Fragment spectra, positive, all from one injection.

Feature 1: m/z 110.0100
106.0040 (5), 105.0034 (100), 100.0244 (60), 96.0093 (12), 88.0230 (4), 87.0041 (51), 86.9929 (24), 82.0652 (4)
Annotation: Probably not a sample metabolite as such: magnesium adduct ion, MgC3H4NO2+. It comes off at 0.2 min.

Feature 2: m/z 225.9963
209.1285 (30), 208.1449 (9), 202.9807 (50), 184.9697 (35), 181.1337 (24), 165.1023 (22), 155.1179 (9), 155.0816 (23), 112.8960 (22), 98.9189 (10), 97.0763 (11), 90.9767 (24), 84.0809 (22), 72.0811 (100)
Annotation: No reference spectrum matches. No confident formula. It comes off at 0.2 min.

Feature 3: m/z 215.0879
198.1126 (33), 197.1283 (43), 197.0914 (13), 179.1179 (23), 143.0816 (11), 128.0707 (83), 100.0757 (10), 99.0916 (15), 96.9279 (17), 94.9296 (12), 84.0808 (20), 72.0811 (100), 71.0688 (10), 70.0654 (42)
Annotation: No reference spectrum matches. No confident formula. It comes off at 0.3 min.

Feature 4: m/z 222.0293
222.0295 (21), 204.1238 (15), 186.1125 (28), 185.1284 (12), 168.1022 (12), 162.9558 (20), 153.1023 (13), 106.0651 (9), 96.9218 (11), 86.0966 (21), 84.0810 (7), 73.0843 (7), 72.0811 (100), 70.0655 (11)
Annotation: Tentatively Phosphocholine, C[N+](C)(C)CCOP(=O)([O-])O (C5H14NO4P, [M+K]+). This ion alone may not settle the call. It comes off at 0.3 min.
Peaks: 70.0655: C4H8N+ | 72.0811: C4H10N+ | 84.0810: C5H10N+ | 86.0966: C5H12N+ | 162.9558: C2H5KO4P+ loss of C3H9N | 222.0295: C5H14KNO4P+ precursor

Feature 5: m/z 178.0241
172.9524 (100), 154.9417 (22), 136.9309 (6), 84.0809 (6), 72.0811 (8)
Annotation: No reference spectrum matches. No confident formula. It comes off at 0.3 min.

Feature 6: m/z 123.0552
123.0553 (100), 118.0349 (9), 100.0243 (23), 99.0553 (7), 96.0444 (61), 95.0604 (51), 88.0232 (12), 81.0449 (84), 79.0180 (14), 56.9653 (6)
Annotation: Ion C6H7N2O+, likely [M+H]+ of C6H6N2O; structure open. It comes off at 0.3 min.
Possible structures (probability): 2-Acetylpyrazine, CC(=O)c1cnccn1 as [M+H]+: 40% | imidazole propionate, O=C(O)CCc1c[nH]cn1 as [M+H-H2O]+: 7% | not listed: 53%
Peaks: 79.0180: C5H3O+ loss of CH4N2 | 81.0449: C4H5N2+ loss of C2H2O | 95.0604: C5H7N2+ loss of CO | 96.0444: C5H6NO+ loss of HCN | 123.0553: C6H7N2O+ precursor

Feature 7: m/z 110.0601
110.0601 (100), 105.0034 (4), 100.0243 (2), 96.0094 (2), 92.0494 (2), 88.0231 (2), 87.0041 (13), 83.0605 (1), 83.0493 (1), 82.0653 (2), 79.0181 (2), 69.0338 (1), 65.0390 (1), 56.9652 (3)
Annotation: Composition C6H8NO+; not identified further. This ion alone may not settle the call. It comes off at 0.3 min.

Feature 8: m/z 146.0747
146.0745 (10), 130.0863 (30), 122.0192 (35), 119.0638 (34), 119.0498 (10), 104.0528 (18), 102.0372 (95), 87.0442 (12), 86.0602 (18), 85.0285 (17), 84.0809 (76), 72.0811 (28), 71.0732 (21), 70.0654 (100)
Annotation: Ion C5H12N3S+, likely [M+H]+ of C5H11N3S; structure open. It comes off at 0.4 min.
Peaks: 70.0654: C4H8N+ loss of CH4N2S | 72.0811: C4H10N+ loss of CH2N2S | 84.0809: C5H10N+ loss of H2N2S | 102.0372: C4H8NS+ loss of CH4N2 | 104.0528: C4H10NS+ loss of CH2N2 | 119.0638: C4H11N2S+ loss of HCN | 146.0745: C5H12N3S+ precursor

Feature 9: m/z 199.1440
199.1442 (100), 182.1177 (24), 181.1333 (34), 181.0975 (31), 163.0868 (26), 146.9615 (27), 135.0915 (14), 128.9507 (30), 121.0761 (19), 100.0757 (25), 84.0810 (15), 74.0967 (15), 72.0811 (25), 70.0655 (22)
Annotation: Tentative composition C10H19N2O2+. It comes off at 0.4 min.
Peaks: 70.0655: C4H8N+ | 72.0811: C4H10N+ | 74.0967: C4H12N+ | 84.0810: C5H10N+ | 100.0757: C5H10NO+ loss of C5H9NO | 121.0761: C7H9N2+ loss of C3H10O2 | 135.0915: C8H11N2+ loss of C2H8O2 | 181.1333: C10H17N2O+ loss of H2O | 182.1177: C10H16NO2+ loss of NH3 | 199.1442: C10H19N2O2+ precursor

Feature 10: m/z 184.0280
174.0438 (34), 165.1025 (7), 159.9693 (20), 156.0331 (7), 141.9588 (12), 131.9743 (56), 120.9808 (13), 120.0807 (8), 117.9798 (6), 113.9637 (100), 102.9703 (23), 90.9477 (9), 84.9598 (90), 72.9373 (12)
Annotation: Likely inorganic or metal-containing ion. It comes off at 0.5 min.

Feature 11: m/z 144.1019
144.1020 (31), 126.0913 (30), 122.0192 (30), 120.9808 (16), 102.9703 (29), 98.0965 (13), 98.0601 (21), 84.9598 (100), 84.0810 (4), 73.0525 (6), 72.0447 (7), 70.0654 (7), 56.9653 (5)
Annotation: Composition C7H14NO2+; not identified further. Much of the strong signal is not assigned to this ion. It comes off at 0.6 min.

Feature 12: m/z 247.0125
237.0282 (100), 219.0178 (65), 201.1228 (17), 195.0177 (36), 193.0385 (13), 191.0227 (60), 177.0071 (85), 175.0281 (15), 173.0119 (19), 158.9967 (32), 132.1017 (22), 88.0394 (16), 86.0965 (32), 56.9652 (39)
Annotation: Likely metal adduct ion. It comes off at 0.6 min.

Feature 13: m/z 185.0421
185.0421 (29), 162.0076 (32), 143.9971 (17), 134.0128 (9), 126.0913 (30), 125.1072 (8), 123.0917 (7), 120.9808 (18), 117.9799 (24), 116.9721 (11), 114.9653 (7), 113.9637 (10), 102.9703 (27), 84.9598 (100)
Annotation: Tentative composition C6H10NaO5+. The call may need more than this one scan. Much of the strong signal is not assigned to this ion. It comes off at 0.6 min.

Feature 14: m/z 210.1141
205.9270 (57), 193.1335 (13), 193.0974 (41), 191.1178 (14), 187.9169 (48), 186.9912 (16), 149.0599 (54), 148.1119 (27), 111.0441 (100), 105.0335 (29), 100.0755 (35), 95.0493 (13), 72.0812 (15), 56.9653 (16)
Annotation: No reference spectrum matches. No confident formula. Low-mass fragments fit 148.1119 C10H14N+, 111.0441 C6H7O2+, 100.0755 C5H10NO+, 95.0493 C6H7O+, 72.0812 C4H10N+. It comes off at 0.7 min.

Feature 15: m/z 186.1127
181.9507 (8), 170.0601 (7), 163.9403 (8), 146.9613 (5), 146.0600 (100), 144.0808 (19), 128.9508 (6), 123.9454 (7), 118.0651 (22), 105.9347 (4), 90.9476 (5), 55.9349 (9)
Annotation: Tentative composition C9H16NO3+. Much of the strong signal is not assigned to this ion. It comes off at 0.8 min.

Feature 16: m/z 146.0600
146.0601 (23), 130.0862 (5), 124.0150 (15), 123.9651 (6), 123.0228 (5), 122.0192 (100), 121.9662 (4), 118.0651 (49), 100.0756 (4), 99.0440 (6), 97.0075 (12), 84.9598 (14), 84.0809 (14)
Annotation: Composition C9H8NO+; not identified further. Possibly formed in the source. Much of the strong signal is not assigned to this ion. It comes off at 0.8 min.

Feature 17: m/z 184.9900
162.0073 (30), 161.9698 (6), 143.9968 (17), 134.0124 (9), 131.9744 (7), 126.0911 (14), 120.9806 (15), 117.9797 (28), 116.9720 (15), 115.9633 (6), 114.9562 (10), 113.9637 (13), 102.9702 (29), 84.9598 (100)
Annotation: Likely inorganic or metal-containing ion. It comes off at 0.8 min.

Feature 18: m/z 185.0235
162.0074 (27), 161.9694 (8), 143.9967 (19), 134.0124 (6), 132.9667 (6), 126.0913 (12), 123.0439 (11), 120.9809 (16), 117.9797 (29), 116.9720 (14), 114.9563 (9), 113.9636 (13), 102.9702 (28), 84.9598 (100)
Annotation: Likely inorganic or metal-containing ion. It comes off at 0.9 min.

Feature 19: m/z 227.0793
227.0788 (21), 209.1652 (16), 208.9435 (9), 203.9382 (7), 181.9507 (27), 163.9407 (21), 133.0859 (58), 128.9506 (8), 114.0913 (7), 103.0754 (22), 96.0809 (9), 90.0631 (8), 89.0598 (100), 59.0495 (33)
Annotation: Composition C11H12N2NaO2+; not identified further. This ion alone may not settle the call. It comes off at 0.9 min.

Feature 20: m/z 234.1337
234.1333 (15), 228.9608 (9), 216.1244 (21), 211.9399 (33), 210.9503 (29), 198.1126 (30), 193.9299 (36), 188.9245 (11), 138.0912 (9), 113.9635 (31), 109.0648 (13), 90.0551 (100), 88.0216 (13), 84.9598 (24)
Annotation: Ion C10H20NO5+, likely [M+H]+ of C10H19NO5; structure open. It comes off at 1.0 min.

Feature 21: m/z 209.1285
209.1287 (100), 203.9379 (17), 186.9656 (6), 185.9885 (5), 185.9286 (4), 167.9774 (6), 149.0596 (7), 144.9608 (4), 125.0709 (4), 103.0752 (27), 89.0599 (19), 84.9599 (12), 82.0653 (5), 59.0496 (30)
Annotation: Tentative composition C11H17N2O2+. It comes off at 1.2 min.
Peaks: 59.0496: C3H7O+ | 82.0653: C5H8N+ | 103.0752: C5H11O2+ | 125.0709: C6H9N2O+ loss of C5H8O | 149.0596: C9H9O2+ loss of C2H8N2 | 209.1287: C11H17N2O2+ precursor

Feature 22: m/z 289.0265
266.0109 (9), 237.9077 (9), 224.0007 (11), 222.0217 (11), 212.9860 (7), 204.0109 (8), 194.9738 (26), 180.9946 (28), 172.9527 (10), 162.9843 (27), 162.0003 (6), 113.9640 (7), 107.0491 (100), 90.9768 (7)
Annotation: Likely inorganic or metal-containing ion. It comes off at 1.3 min.

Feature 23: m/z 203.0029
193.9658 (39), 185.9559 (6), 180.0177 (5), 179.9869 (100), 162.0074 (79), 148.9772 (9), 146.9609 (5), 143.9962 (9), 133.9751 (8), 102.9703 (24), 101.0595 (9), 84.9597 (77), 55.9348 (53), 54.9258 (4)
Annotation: Likely inorganic or metal-containing ion. This scan alone may not settle the call. It comes off at 1.3 min.

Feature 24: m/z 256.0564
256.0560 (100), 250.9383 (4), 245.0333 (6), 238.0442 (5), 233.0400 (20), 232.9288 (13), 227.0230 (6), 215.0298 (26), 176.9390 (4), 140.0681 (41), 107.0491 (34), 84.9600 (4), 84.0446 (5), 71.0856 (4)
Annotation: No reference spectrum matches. No confident formula. Low-mass fragments fit 107.0491 C7H7O+, 84.0446 C4H6NO+, 71.0856 C5H11+. It comes off at 1.3 min.

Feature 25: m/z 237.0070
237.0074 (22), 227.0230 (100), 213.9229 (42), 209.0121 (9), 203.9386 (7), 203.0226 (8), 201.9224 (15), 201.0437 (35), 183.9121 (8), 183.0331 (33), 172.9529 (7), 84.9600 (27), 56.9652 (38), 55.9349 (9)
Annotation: Probably not a sample metabolite as such: calcium adduct ion, CaC9H9O5+. It comes off at 1.4 min.

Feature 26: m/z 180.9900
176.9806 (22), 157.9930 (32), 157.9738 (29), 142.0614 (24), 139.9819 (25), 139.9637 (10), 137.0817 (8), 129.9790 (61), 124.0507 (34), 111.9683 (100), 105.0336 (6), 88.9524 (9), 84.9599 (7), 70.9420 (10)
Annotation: Likely inorganic or metal-containing ion. This scan alone may not settle the call. It comes off at 1.5 min.

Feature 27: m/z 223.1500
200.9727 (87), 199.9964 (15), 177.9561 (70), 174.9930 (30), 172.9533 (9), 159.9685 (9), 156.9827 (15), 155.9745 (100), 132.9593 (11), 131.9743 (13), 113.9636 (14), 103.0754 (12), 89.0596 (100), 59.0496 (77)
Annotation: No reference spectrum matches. No confident formula. It comes off at 1.6 min.

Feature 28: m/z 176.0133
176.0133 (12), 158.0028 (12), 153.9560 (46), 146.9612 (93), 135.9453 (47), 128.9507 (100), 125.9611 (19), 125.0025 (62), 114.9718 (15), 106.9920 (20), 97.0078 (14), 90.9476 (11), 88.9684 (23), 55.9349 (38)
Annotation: Likely inorganic or metal-containing ion. It comes off at 1.7 min.

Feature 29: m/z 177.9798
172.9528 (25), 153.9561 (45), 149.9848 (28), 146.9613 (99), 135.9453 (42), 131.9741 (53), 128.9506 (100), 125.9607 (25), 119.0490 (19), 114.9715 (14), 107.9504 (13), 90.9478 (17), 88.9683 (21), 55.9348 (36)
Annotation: Likely inorganic or metal-containing ion. It comes off at 1.7 min.

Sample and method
Source: Homo sapiens
Acquired on: Q Exactive
Preparation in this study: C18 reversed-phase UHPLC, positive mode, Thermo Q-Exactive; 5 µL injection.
Time: 16:00
Method: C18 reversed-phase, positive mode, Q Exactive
Title: SEED - - part 1 Jan 2018
Accession: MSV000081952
